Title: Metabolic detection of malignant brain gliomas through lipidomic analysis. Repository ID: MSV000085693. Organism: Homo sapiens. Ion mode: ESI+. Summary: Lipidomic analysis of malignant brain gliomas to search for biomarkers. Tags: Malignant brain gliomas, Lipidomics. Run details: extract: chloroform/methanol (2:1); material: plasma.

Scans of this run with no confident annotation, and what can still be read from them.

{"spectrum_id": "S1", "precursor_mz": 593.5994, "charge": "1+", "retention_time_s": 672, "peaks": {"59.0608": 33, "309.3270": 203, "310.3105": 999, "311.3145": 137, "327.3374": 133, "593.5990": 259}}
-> [M+H]+ of C38H76N2O2; probably CCCCCCCCCCCCCCCCCC(=O)NCCNC(=O)CCCCCCCCCCCCCCCCC or a near isomer. Class: Fatty Acyls.
Fragment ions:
- 309.3270 = C20H41N2+
- 310.3105 = C20H40NO+
- 327.3374 = C20H43N2O+
- 593.5990 = C38H77N2O2+ precursor
Possible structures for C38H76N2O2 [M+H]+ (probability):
- CCCCCCCCCCCCCCCCCC(=O)NCCNC(=O)CCCCCCCCCCCCCCCCC, p=0.75
- other, p=0.25

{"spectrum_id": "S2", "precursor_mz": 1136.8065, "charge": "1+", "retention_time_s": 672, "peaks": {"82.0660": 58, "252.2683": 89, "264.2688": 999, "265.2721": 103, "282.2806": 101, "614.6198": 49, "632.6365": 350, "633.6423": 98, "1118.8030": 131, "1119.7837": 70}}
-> C60H114NO18+; most likely C60H113NO18 as [M+H]+. No structure assigned. Class: Sphingolipids.
Fragment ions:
- 82.0660 = C5H8N+
- 252.2683 = C17H34N+
- 264.2688 = C18H34N+
- 282.2806 = C18H36NO+
- 632.6365 = C42H82NO2+
- 1118.8030 = C60H112NO17+ (loss of H2O)
- 1119.7837 = C60H111O18+ (loss of NH3)
Possible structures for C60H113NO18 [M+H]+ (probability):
- CCCCCCCCCCCCCC=CC(O)C(COC1OC(CO)C(OC2OC(CO)C(OC3OC(CO)C(O)C(O)C3O)C(O)C2O)C(O)C1O)NC(=O)CCCCCCCCCCCCCCCCCCCCCCC, p=0.22
- CCCCCCCCCCCCCC=CC(O)C(COC1OC(CO)C(O)C(OC2OC(CO)C(O)C(O)C2O)C1OC1OC(CO)C(O)C(O)C1O)NC(=O)CCCCCCCCCCCCCCCCCCCCCCC, p=0.11
- CCCCCCCCCCCCCC=CC(O)C(COC1OC(COC2OC(CO)C(OC3OC(CO)C(O)C(O)C3O)C(O)C2O)C(O)C(O)C1O)NC(=O)CCCCCCCCCCCCCCCCCCCCCCC, p=0.09
- iGb3Cer d18:1/24:0, CCCCCCCCCCCCCC=CC(O)C(COC1OC(CO)C(OC2OC(CO)C(O)C(OC3OC(CO)C(O)C(O)C3O)C2O)C(O)C1O)NC(=O)CCCCCCCCCCCCCCCCCCCCCCC, p=0.08
- other, p=0.50

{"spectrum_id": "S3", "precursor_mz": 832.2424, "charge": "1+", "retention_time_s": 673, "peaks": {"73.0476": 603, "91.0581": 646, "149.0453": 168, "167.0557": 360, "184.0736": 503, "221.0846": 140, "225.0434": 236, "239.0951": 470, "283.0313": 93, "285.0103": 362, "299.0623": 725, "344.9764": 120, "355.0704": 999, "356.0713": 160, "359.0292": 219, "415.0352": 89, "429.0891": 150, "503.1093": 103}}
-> Reads as siloxane background ion.

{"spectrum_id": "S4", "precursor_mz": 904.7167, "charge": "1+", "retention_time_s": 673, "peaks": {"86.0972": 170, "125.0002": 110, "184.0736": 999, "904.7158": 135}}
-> C54H99NO7P+; most likely C54H98NO7P as [M+H]+. No structure assigned.
Fragment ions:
- 86.0972 = C5H12N+
- 125.0002 = C2H6O4P+
- 184.0736 = C5H15NO4P+
- 904.7158 = C54H99NO7P+ precursor

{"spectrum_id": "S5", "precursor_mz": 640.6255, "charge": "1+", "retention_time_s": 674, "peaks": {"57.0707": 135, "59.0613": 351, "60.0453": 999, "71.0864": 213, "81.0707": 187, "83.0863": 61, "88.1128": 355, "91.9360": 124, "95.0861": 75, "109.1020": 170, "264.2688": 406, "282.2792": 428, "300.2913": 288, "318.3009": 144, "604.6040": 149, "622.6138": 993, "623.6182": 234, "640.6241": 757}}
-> Tentatively the lipid Cer 40:0;O3 (C40H81NO4, [M+H]+).
Fragment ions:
- 57.0707 = C4H9+
- 60.0453 = C2H6NO+
- 71.0864 = C5H11+
- 81.0707 = C6H9+
- 83.0863 = C6H11+
- 88.1128 = C5H14N+
- 95.0861 = C7H11+
- 109.1020 = C8H13+
- 264.2688 = C18H34N+
- 282.2792 = C18H36NO+
- 300.2913 = C18H38NO2+
- 318.3009 = C18H40NO3+
- 604.6040 = C40H78NO2+ (loss of 2 H2O)
- 622.6138 = C40H80NO3+ (loss of H2O)
- 640.6241 = C40H82NO4+ precursor

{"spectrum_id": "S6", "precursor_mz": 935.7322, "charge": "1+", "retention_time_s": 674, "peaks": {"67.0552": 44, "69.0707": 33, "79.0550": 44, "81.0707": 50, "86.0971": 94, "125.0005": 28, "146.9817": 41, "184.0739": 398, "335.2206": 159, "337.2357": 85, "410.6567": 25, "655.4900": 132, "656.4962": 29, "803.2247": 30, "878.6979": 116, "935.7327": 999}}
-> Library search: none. No formula scored well. Fragments with one fitting formula: 86.0971 C5H12N+, 81.0707 C6H9+, 79.0550 C6H7+, 69.0707 C5H9+, 67.0552 C5H7+.

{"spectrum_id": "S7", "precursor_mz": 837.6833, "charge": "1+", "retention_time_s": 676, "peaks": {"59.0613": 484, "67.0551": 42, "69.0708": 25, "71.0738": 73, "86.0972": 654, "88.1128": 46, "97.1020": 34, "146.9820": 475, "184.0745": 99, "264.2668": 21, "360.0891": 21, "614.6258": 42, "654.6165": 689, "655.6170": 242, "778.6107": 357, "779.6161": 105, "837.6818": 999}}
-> C47H95N2NaO6P+; most likely C47H95N2O6P as [M+Na]+. No structure assigned. Class: Sphingolipids.
Fragment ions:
- 59.0613 = C2H7N2+
- 67.0551 = C5H7+
- 86.0972 = C5H12N+
- 88.1128 = C5H14N+
- 97.1020 = C7H13+
- 146.9820 = C2H5NaO4P+
- 778.6107 = C44H86NNaO6P+ (loss of C3H9N)
- 837.6818 = C47H95N2NaO6P+ precursor

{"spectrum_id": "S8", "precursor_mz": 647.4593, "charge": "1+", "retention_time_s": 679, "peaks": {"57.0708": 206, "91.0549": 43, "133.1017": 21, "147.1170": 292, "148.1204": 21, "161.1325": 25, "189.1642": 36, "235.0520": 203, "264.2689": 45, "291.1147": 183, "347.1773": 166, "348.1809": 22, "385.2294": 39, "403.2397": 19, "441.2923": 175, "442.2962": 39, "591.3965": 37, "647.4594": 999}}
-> Tentatively Irgafos 168, CC(C)(C)c1ccc(OP(Oc2ccc(C(C)(C)C)cc2C(C)(C)C)Oc2ccc(C(C)(C)C)cc2C(C)(C)C)c(C(C)(C)C)c1 (C42H63O3P, [M+H]+). Class: Benzene and substituted derivatives.
Fragment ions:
- 57.0708 = C4H9+
- 91.0549 = C7H7+
- 133.1017 = C10H13+
- 147.1170 = C11H15+
- 161.1325 = C12H17+
- 189.1642 = C14H21+
- 235.0520 = C12H12O3P+
- 291.1147 = C16H20O3P+
- 347.1773 = C20H28O3P+
- 403.2397 = C24H36O3P+
- 591.3965 = C38H56O3P+ (loss of C4H8)
- 647.4594 = C42H64O3P+ precursor
Possible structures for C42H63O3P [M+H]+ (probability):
- Irgafos 168, CC(C)(C)c1ccc(OP(Oc2ccc(C(C)(C)C)cc2C(C)(C)C)Oc2ccc(C(C)(C)C)cc2C(C)(C)C)c(C(C)(C)C)c1, p=0.50
- tris(3,5-ditert-butylphenyl) phosphite, CC(C)(C)c1cc(OP(Oc2cc(C(C)(C)C)cc(C(C)(C)C)c2)Oc2cc(C(C)(C)C)cc(C(C)(C)C)c2)cc(C(C)(C)C)c1, p=0.07
- other, p=0.43

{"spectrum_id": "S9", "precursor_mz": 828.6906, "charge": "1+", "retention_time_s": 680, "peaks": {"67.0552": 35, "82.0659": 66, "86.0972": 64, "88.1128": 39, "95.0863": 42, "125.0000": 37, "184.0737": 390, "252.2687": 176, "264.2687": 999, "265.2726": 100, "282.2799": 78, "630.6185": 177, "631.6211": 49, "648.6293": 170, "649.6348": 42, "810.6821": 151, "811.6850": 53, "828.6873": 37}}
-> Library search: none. No formula scored well. Mass differences fit H2O to 810.6821, C6H12O6 to 648.6293. Fragments with one fitting formula: 86.0972 C5H12N+, 82.0659 C5H8N+.

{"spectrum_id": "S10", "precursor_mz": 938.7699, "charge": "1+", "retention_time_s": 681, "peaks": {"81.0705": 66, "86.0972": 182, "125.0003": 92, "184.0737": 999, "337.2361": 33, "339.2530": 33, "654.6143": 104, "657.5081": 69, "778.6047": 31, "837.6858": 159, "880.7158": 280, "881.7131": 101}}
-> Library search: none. No formula scored well. Fragments with one fitting formula: 86.0972 C5H12N+, 81.0705 C6H9+.

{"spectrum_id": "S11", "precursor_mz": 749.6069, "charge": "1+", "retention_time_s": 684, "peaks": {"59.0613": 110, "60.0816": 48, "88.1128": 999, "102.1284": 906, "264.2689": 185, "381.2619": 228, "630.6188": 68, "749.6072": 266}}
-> Best ion formula, uncertain: C47H82NaO5+. Another ion of the same compound would help confirm this. Some main peaks are unassigned, so the spectrum may be mixed.

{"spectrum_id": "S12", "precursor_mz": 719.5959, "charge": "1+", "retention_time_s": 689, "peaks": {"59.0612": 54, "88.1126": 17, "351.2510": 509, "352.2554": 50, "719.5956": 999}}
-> C46H80NaO4+; most likely C46H80O4 as [M+Na]+. No structure assigned. Class: Steroids and steroid derivatives.
Fragment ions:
- 351.2510 = C19H36NaO4+
- 719.5956 = C46H80NaO4+ precursor

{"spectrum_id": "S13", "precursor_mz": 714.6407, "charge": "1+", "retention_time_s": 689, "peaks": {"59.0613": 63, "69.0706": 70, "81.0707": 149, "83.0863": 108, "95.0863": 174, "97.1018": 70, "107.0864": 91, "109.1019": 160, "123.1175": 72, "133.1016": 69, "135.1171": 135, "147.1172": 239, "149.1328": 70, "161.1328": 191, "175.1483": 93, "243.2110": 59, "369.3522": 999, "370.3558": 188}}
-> Best ion formula, uncertain: C46H84NO4+.
Fragment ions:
- 69.0706 = C5H9+
- 81.0707 = C6H9+
- 83.0863 = C6H11+
- 95.0863 = C7H11+
- 97.1018 = C7H13+
- 107.0864 = C8H11+
- 109.1019 = C8H13+
- 123.1175 = C9H15+
- 133.1016 = C10H13+
- 135.1171 = C10H15+
- 147.1172 = C11H15+
- 149.1328 = C11H17+
- 161.1328 = C12H17+
- 175.1483 = C13H19+
- 243.2110 = C18H27+
- 369.3522 = C27H45+

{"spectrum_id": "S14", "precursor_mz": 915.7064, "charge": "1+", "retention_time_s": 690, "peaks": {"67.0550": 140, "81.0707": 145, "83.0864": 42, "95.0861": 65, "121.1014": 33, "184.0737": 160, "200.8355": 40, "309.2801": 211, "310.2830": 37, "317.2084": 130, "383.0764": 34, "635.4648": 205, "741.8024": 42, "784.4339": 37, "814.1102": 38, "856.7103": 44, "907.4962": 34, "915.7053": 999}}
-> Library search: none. No formula scored well. Fragments with one fitting formula: 121.1014 C9H13+, 95.0861 C7H11+, 83.0864 C6H11+, 81.0707 C6H9+, 67.0550 C5H7+.

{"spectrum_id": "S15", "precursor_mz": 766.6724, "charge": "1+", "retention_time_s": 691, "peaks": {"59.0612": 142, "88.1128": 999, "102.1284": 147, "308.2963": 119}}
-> Best ion formula, uncertain: C50H88NO4+. This scan alone may not settle the call.
Fragment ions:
- 308.2963 = C20H38NO+
